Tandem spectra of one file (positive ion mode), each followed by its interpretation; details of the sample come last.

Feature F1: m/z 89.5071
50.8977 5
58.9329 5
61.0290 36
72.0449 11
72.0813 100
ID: No confident match or formula. tR 304 s.

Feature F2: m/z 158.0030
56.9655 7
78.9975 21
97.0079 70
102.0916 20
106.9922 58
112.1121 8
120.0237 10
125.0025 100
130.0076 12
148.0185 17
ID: Losses from the precursor: CO to 130.0076. tR 304 s.

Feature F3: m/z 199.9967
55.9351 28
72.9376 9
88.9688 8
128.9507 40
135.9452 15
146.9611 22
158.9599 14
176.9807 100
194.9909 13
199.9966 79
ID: Reads as inorganic or metal-containing ion. Confidence 0.80. tR 305 s.

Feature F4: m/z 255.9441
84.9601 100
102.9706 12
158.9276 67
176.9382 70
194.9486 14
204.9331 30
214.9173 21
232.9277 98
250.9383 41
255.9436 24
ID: Reads as inorganic or metal-containing ion. Confidence 0.80. tR 306 s.

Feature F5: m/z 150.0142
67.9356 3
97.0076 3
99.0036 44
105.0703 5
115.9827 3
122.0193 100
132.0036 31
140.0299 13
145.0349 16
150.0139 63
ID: Losses from the precursor: H2O to 132.0036, CO to 122.0193. tR 307 s.

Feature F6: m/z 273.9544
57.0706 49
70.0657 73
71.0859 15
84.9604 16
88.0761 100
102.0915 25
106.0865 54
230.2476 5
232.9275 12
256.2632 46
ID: Low-mass fragments fit 71.0859 C5H11+, 70.0657 C4H8N+, 57.0706 C4H9+. Commonly read as 70.0657 (proline immonium), though other structures fit. tR 310 s.

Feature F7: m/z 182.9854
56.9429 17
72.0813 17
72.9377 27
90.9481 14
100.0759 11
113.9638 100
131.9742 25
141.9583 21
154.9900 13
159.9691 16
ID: Reads as inorganic or metal-containing ion. Confidence 0.80. tR 310 s.

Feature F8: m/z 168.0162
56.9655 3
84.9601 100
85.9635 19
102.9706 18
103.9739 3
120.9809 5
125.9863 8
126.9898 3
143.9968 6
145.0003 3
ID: Reads as inorganic or metal-containing ion. Confidence 0.80. tR 311 s.

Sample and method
Instrument: Q Exactive Plus
This injection: material: backyard soil; setting: city: Hummelstown; method: C18 reverse phase, positive mode, Q Exactive Plus; extract: methanol/dichloromethane/ethyl acetate/acetonitrile 1:1:1:1; state: PA
Project: Universtiy of Oklahoma USA soils 2019
MassIVE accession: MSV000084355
